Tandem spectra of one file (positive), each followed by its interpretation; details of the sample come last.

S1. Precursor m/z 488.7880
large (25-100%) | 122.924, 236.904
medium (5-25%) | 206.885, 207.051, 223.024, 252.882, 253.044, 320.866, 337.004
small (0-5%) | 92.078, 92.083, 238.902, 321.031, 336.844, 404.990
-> Likely inorganic or metal-containing ion. Retention time: 1.4 min.

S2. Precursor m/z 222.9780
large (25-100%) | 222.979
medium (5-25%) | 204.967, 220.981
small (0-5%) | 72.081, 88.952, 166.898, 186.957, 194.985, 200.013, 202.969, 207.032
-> Likely inorganic or metal-containing ion. Retention time: 1.4 min.

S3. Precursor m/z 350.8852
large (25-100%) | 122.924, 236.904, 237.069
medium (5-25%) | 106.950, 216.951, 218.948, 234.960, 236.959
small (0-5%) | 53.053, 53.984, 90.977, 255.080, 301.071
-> Likely inorganic or metal-containing ion. Retention time: 1.4 min.

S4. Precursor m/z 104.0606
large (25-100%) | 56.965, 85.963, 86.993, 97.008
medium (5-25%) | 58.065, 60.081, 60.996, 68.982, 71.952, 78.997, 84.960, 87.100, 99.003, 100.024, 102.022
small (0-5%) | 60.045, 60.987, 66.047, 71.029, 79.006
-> No formula scored well. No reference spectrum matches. Retention time: 1.3 min.

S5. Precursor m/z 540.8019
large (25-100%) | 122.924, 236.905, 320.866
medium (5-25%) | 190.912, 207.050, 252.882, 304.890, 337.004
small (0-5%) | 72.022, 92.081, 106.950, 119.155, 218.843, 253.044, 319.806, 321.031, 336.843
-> Likely inorganic or metal-containing ion. Retention time: 1.4 min.

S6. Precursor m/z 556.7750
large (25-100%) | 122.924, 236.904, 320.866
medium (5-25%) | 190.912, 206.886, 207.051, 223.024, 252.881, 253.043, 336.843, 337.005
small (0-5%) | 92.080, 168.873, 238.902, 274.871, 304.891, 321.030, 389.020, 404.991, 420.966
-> Likely inorganic or metal-containing ion. Retention time: 1.4 min.

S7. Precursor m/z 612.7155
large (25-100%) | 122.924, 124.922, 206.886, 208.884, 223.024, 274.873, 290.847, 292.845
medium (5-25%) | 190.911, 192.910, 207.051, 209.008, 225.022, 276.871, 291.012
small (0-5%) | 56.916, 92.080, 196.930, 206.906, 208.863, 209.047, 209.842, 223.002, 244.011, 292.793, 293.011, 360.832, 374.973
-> Likely inorganic or metal-containing ion. Retention time: 1.4 min.

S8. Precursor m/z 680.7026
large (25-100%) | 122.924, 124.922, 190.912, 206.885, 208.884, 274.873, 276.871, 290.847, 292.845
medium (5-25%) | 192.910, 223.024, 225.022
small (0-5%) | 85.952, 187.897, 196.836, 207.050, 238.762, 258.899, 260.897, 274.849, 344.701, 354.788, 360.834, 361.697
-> Likely inorganic or metal-containing ion. Retention time: 1.5 min.

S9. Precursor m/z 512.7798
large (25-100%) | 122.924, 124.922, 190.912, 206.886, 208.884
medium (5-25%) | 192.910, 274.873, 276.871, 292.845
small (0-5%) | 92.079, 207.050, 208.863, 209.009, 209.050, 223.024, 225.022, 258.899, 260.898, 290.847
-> Likely inorganic or metal-containing ion. Retention time: 1.4 min.

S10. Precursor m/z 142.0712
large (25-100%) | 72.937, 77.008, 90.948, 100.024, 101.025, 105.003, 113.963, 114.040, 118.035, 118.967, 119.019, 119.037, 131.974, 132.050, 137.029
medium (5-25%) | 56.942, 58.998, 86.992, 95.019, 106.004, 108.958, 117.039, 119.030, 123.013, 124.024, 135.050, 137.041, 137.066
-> Neutral losses: C2H4 to 114.040, C3H6 to 100.024. No formula scored well. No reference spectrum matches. Retention time: 1.3 min.

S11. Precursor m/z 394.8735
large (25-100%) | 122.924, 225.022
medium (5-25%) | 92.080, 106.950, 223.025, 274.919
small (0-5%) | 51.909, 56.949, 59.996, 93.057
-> Likely inorganic or metal-containing ion. A better scan would help confirm this. Retention time: 1.5 min.

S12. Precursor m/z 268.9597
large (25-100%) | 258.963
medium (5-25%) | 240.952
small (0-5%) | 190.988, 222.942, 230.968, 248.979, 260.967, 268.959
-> Likely inorganic or metal-containing ion. Retention time: 1.4 min.

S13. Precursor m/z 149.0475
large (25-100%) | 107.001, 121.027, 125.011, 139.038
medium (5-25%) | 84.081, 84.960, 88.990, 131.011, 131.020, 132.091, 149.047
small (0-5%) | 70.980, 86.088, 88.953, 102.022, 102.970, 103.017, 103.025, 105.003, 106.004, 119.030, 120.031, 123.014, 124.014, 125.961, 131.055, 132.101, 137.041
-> Neutral losses: C3H6 to 107.001. Small ions: 84.081 C5H10N+. No formula scored well. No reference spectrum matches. Retention time: 1.4 min.

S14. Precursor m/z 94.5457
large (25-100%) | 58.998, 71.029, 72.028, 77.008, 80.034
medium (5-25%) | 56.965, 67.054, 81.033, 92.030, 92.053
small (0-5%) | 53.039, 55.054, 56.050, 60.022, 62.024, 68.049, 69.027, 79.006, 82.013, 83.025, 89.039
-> No formula scored well. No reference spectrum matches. Retention time: 1.3 min.

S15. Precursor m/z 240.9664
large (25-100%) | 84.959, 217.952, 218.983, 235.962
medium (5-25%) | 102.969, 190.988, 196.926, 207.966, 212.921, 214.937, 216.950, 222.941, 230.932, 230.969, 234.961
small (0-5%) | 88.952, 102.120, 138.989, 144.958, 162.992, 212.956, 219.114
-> Likely inorganic or metal-containing ion. Retention time: 1.3 min.

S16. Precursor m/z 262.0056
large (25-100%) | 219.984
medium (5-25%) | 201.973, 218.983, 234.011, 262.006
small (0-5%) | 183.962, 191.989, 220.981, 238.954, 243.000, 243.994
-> Likely inorganic or metal-containing ion. Retention time: 1.3 min.

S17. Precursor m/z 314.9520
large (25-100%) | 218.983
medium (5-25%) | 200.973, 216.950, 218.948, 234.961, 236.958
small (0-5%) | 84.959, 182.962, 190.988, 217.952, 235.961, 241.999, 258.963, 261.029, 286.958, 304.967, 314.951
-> Likely inorganic or metal-containing ion. Retention time: 1.4 min.

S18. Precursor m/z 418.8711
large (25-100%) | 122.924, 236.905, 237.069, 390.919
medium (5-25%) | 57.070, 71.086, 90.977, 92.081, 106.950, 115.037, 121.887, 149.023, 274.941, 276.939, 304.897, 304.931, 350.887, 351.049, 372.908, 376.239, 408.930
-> Likely inorganic or metal-containing ion. Retention time: 1.4 min.

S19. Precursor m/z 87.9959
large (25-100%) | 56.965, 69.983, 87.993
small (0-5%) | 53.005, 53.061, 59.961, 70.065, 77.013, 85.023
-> Likely inorganic or metal-containing ion. Retention time: 1.3 min.

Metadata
Organism: Homo sapiens
Method: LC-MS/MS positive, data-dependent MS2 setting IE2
Extract: wet
Material: stool
Treatment: omnivore diet
Data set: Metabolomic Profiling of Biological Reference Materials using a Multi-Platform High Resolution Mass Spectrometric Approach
